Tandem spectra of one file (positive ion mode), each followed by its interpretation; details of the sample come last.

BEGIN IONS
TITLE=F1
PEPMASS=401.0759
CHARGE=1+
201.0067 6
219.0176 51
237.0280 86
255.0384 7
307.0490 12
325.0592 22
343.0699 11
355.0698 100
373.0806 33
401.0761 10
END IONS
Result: Reads as metal adduct ion. Estimated probability 0.72. RT 161 s.

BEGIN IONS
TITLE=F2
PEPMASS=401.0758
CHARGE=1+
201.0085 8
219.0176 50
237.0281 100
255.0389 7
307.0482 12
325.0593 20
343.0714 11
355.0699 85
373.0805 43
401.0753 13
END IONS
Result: Reads as metal adduct ion. Estimated probability 0.72. RT 172 s.

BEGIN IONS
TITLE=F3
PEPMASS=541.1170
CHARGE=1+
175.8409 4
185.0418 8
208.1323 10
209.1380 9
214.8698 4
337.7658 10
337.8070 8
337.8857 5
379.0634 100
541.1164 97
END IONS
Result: Ion formula probably C21H26NaO15+. Estimated probability 0.73. RT 163 s.
Annotated peaks: m/z 185.0418 C6H10NaO5+ | m/z 209.1380 C9H21O5+ | m/z 379.0634 C15H16NaO10+ | m/z 541.1164 C21H26NaO15+ (precursor)
Structure candidates for C21H26O15 [M+Na]+, most likely first: O=c1ccc2c(O)c(C3OC(CO)C(O)C(O)C3O)c(O)c(OC3OC(CO)C(O)C(O)C3O)c2o1: 0.14 | O=c1oc2cc(O)cc(OC3OC(CO)C(O)C(O)C3O)c2cc1OC1OC(CO)C(O)C(O)C1O: 0.04 | none of these: 0.82

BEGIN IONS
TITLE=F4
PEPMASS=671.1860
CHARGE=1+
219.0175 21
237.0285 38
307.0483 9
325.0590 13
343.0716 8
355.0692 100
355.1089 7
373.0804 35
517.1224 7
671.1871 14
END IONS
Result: Reads as siloxane background ion. Estimated probability 0.95. RT 159 s.

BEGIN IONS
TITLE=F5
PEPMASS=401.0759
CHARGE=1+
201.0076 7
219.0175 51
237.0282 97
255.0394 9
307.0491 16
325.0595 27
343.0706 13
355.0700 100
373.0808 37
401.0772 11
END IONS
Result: Reads as metal adduct ion. Estimated probability 0.72. RT 173 s.

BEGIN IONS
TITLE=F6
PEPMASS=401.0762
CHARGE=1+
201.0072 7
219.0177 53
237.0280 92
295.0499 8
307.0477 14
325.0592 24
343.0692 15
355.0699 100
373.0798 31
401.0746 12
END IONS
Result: Reads as metal adduct ion. Estimated probability 0.72. RT 121 s.

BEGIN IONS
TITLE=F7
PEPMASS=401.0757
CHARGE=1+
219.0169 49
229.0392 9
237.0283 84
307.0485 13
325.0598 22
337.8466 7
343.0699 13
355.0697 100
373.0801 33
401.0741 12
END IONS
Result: Reads as metal adduct ion. Estimated probability 0.72. RT 163 s.

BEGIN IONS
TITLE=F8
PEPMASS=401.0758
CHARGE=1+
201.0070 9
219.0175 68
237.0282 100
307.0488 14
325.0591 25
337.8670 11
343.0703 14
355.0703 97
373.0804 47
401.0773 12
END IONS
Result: Reads as metal adduct ion. Estimated probability 0.72. RT 171 s.

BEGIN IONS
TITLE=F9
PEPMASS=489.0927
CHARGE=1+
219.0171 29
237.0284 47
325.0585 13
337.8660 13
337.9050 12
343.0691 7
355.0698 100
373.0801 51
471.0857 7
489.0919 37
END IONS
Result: Reads as siloxane background ion. Estimated probability 0.95. RT 122 s.

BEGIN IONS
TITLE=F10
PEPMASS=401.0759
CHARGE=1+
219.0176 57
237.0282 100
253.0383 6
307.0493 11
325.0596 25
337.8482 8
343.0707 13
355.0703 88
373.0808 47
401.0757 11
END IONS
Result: Reads as metal adduct ion. Estimated probability 0.72. RT 175 s.

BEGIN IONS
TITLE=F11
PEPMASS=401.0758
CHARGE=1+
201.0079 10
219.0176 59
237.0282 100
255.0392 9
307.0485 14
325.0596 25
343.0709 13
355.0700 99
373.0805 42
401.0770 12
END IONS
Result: Reads as metal adduct ion. Estimated probability 0.72. RT 173 s.

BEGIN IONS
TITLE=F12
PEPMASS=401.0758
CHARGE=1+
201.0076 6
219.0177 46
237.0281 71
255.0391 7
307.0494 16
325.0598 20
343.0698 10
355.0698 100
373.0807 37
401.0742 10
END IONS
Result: Reads as metal adduct ion. Estimated probability 0.72. RT 162 s.

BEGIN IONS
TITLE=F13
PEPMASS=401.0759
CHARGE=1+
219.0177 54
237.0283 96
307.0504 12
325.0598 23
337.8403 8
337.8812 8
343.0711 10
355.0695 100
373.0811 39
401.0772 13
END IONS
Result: Reads as metal adduct ion. Estimated probability 0.72. RT 158 s.

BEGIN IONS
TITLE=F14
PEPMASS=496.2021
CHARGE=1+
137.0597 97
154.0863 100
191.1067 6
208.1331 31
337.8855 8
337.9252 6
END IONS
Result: Ion formula probably C20H34NO13+. Estimated probability 0.83. RT 118 s.
Annotated peaks: m/z 137.0597 C8H9O2+ | m/z 154.0863 C8H12NO2+ | m/z 191.1067 C12H15O2+ | m/z 208.1331 C12H18NO2+

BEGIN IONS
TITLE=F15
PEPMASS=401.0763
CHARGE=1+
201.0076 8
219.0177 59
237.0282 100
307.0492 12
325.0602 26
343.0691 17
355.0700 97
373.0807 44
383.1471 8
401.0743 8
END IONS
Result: Reads as metal adduct ion. Estimated probability 0.72. RT 122 s.

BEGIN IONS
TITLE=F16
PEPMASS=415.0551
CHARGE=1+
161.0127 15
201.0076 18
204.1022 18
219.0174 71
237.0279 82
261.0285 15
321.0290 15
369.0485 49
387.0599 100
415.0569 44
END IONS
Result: Reads as metal adduct ion. Estimated probability 0.83. RT 165 s.

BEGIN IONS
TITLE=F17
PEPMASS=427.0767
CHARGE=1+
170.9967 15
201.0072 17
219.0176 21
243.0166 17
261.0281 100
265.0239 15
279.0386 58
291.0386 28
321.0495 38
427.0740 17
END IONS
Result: Neutral losses: C6H10O5 to 265.0239. Candidate ion formulas, none certain: C12H19N4O11S+, score 0.10. RT 119 s.

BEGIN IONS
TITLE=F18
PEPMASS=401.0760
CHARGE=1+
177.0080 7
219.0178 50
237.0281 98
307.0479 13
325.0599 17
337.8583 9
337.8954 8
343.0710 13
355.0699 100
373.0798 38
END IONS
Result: Reads as metal adduct ion. Estimated probability 0.72. RT 120 s.

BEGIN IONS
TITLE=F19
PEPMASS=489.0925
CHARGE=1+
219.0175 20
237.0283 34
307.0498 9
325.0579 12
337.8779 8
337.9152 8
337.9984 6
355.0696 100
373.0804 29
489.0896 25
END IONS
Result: Reads as siloxane background ion. Estimated probability 0.95. RT 120 s.

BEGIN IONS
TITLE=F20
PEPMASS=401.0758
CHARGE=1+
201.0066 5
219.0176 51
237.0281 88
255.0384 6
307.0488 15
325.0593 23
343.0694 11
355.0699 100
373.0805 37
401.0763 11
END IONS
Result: Reads as metal adduct ion. Estimated probability 0.72. RT 159 s.

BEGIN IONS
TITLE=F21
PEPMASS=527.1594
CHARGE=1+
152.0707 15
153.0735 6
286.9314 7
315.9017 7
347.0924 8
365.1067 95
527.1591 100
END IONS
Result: [M+Na]+ of C18H32O16; a weak lead is Melezitose, OCC1OC(OC2C(O)C(CO)OC2(CO)OC2OC(CO)C(O)C(O)C2O)C(O)C(O)C1O or something close to it. Estimated probability 0.52. RT 137 s.
Annotated peaks: m/z 365.1067 C12H22NaO11+ | m/z 527.1591 C18H32NaO16+ (precursor)
Structure candidates for C18H32O16 [M+Na]+, most likely first: Melezitose, OCC1OC(OC2C(O)C(CO)OC2(CO)OC2OC(CO)C(O)C(O)C2O)C(O)C(O)C1O: 0.52 | none of these: 0.48

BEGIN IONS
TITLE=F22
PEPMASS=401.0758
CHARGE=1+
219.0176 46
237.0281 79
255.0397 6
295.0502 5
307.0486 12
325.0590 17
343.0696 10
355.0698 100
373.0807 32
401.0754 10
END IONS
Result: Reads as metal adduct ion. Estimated probability 0.72. RT 159 s.

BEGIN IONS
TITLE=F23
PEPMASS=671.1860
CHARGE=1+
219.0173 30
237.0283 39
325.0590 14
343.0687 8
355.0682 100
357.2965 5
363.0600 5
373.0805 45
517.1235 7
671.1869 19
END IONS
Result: Reads as siloxane background ion. Estimated probability 0.95. RT 161 s.

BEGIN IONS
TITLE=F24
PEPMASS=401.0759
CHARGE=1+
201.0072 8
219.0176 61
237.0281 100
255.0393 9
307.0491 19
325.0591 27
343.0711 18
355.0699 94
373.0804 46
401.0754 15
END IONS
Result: Reads as metal adduct ion. Estimated probability 0.72. RT 175 s.

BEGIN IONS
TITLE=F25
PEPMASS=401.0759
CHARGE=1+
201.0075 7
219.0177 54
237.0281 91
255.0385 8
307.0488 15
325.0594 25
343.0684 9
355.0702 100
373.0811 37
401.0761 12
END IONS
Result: Reads as metal adduct ion. Estimated probability 0.72. RT 174 s.

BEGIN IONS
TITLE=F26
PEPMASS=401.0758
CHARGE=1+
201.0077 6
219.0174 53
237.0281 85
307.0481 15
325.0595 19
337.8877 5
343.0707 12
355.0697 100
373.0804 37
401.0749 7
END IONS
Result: Reads as metal adduct ion. Estimated probability 0.72. RT 158 s.

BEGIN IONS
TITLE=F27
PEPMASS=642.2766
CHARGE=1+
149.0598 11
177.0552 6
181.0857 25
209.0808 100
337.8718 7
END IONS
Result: Ion C30H44NO14+, likely [M+NH4]+ of C30H40O14; structure open. Estimated probability 0.86. RT 122 s.
Annotated peaks: m/z 149.0598 C9H9O2+ | m/z 177.0552 C10H9O3+ | m/z 181.0857 C10H13O3+ | m/z 209.0808 C11H13O4+

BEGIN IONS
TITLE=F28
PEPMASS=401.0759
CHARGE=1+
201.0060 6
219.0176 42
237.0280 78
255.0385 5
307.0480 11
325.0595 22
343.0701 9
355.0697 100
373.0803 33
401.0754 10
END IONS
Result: Reads as metal adduct ion. Estimated probability 0.72. RT 162 s.

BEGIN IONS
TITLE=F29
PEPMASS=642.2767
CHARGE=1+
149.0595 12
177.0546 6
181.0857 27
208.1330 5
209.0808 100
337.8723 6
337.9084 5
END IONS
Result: Ion C30H44NO14+, likely [M+NH4]+ of C30H40O14; structure open. Estimated probability 0.86. RT 121 s.
Annotated peaks: m/z 149.0595 C9H9O2+ | m/z 177.0546 C10H9O3+ | m/z 181.0857 C10H13O3+ | m/z 208.1330 C12H18NO2+ | m/z 209.0808 C11H13O4+

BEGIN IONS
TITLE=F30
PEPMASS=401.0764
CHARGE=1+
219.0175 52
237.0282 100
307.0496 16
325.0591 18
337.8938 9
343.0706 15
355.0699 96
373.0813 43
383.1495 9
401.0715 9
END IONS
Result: Reads as metal adduct ion. Estimated probability 0.72. RT 122 s.

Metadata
Organism: Cordyline fruticosa
Acquired on: Orbitrap Fusion
Material: leaf
Setting: botanical garden, adult live plants
Data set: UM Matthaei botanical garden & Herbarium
Keywords: Plant peptides
Accession: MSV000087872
